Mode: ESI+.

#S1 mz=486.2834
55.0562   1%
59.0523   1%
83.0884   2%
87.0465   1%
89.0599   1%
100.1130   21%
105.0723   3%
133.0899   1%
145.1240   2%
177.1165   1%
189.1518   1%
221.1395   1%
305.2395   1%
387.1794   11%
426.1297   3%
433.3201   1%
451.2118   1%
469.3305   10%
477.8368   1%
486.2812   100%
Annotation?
Low-mass fragments fit 145.1240 C8H17O2+, 100.1130 C6H14N+, 89.0599 C4H9O2+. No confident formula. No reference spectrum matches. Observed at 0.6 min.

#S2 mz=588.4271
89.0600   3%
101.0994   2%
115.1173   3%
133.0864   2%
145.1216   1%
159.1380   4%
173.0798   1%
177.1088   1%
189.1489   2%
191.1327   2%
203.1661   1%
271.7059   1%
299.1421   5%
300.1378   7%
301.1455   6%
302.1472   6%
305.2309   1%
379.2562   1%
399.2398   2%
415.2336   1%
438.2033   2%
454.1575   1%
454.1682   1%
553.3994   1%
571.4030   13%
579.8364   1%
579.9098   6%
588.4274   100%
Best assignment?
Losses from the precursor: NH3 to 571.4030. Low-mass fragments fit 89.0600 C4H9O2+. Often a marker: 89.0600 (polyethylene glycol unit); isomers are possible. No confident formula. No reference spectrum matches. Observed at 0.6 min.

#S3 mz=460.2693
107.0862   2%
119.0860   50% <C9H11+>
129.0554   1%
133.0652   1%
135.0808   14% <C9H11O+>
147.0652   1%
281.1382   9% <C15H21O5+>
295.1201   2%
397.2022   1%
415.2122   72% <C24H31O6+ (C2H7N lost)>
443.2097   1%
460.2699   100% <C26H38NO6+ precursor>
Identity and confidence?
Tentative composition C26H38NO6+. Confidence 0.59. Observed at 0.6 min.

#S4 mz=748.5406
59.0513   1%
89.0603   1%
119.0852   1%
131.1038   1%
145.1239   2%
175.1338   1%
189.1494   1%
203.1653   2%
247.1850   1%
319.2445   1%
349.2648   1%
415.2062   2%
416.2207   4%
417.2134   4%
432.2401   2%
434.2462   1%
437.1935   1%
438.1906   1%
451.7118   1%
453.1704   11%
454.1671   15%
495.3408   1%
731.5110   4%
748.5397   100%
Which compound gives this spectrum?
Low-mass fragments fit 145.1239 C8H17O2+, 89.0603 C4H9O2+. No confident formula. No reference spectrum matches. Observed at 0.7 min.

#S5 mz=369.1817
55.0556   2%
83.0514   11%
147.1329   1%
175.0144   8%
239.1582   1%
257.0583   10% <C13H9N2O4+>
313.1219   100% <C17H17N2O4+ (C4H8 lost)>
352.2825   8%
369.1837   62% <C21H25N2O4+ precursor>
Which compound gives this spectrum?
Tentative composition C21H25N2O4+. Confidence 0.73. Observed at 0.8 min.

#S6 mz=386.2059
83.0504   8% <C5H7O+>
147.1186   1%
175.0156   4% <C6H8O4P+>
227.0471   4%
257.0572   10% <C11H14O5P+>
312.1251   2%
313.1206   89% <C15H22O5P+ (C4H11N lost)>
369.1820   100% <C19H30O5P+ (NH3 lost)>
386.2093   13% <C19H33NO5P+ precursor>
Identity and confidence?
Tentative composition C19H33NO5P+. Confidence 0.57. Observed at 0.8 min.

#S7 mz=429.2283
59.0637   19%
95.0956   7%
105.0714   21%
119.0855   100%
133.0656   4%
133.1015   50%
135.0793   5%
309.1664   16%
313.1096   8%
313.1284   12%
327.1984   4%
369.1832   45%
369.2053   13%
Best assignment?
Low-mass fragments fit 133.1015 C10H13+, 105.0714 C8H9+. No confident formula. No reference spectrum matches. Observed at 0.8 min.

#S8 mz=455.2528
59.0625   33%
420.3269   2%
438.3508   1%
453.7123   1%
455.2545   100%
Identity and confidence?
Ion formula C26H35N2O5+; adduct and structure open. Another ion of the same compound would help confirm this. Observed at 0.9 min.

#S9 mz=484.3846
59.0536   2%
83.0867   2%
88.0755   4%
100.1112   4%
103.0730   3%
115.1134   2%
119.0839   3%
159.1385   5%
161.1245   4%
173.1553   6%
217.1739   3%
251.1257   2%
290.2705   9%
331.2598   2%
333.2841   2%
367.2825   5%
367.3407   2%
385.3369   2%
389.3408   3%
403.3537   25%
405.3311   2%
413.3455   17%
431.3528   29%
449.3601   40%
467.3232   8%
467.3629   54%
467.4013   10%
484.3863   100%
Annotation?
Losses from the precursor: NH3 to 467.3629. Low-mass fragments fit 173.1553 C10H21O2+, 100.1112 C6H14N+, 88.0755 C4H10NO+. No confident formula. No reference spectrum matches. Observed at 0.9 min.

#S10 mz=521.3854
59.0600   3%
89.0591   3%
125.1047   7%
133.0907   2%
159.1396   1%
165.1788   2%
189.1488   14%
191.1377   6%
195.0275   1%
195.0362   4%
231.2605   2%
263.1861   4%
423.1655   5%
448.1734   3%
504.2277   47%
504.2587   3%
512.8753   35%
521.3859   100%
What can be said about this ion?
Low-mass fragments fit 89.0591 C4H9O2+, 59.0600 C2H7N2+. No confident formula. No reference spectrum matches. Observed at 1.0 min.

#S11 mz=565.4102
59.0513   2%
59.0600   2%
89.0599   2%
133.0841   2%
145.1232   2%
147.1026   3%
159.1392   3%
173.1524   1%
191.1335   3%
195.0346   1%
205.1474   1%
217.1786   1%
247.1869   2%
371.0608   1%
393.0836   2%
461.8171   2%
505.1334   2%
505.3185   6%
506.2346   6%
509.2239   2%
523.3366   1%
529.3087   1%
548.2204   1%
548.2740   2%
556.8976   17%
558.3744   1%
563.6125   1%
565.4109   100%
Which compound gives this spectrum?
Low-mass fragments fit 89.0599 C4H9O2+, 59.0600 C2H7N2+. No confident formula. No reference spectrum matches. Observed at 1.0 min.

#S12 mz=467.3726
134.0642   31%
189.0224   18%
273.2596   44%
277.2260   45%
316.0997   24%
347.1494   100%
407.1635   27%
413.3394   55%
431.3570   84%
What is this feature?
Tentative composition C28H51O5+. Observed at 1.1 min.

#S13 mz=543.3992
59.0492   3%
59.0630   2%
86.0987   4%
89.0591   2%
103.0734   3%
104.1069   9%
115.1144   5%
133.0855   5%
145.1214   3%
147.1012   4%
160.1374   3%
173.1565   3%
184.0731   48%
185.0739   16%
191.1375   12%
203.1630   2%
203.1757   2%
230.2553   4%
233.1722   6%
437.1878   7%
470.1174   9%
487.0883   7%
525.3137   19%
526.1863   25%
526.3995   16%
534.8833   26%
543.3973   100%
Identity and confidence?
Low-mass fragments fit 104.1069 C5H14NO+, 59.0492 C3H7O+. Often a marker: 104.1069 (choline); isomers are possible. No confident formula. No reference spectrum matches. Observed at 1.1 min.

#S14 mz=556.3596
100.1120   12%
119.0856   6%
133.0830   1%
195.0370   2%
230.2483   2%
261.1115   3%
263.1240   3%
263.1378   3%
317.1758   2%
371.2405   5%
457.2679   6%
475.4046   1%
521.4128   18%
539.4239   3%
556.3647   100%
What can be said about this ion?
Low-mass fragments fit 119.0856 C9H11+, 100.1120 C6H14N+. No confident formula. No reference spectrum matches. Observed at 1.1 min.

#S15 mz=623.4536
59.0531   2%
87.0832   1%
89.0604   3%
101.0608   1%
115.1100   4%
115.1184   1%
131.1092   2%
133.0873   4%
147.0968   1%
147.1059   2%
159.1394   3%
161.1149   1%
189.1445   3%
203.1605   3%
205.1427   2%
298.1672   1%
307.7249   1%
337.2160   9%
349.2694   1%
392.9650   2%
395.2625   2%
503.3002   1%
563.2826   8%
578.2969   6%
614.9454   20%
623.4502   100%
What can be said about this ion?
Low-mass fragments fit 159.1394 C9H19O2+, 89.0604 C4H9O2+. No confident formula. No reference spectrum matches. Observed at 1.1 min.

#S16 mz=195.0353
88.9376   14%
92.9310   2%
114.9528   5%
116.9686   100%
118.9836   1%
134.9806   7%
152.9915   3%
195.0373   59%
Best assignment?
Reads as inorganic or metal-containing ion. Confidence 0.80. Observed at 1.1 min.

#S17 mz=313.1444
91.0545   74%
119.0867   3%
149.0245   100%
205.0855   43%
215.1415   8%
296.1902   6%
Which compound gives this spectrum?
Low-mass fragments fit 91.0545 C7H7+. Often a marker: 91.0545 (benzyl or tropylium); isomers are possible. Tentative formulas, best first: C19H21O4+ (score 0.25, explains 84%). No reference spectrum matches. Observed at 1.1 min.

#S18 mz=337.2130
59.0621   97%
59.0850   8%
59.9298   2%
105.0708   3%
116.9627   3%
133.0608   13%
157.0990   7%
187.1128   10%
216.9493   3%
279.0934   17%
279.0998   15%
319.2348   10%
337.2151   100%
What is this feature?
Ion formula C18H34KO3+; adduct and structure open. Another ion of the same compound would help confirm this. Observed at 1.2 min.

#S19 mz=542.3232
59.0521   1%
104.1057   4%
115.1137   1%
125.0009   1% <C2H6O4P+>
133.0811   1%
159.1384   1% <C9H19O2+>
173.1506   1%
184.0730   15% <C5H15NO4P+>
217.1781   1%
247.2243   2%
327.2010   2%
483.2465   1%
524.3193   10% <C28H47NO6P+ (H2O lost)>
525.1871   7%
525.2112   1%
525.3989   6%
525.4193   2%
542.3226   100% <C28H49NO7P+ precursor>
Which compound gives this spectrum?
Likely the lipid LPC 20:5 (C28H48NO7P, [M+H]+). A better scan would help confirm this. Confidence 0.72. Observed at 1.2 min.

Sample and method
Source: Homo sapiens
Material: serum
Clinical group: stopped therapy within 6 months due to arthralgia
Treatment: aromatase inhibitor therapy
Method: positive mode
Time: 3 months
Data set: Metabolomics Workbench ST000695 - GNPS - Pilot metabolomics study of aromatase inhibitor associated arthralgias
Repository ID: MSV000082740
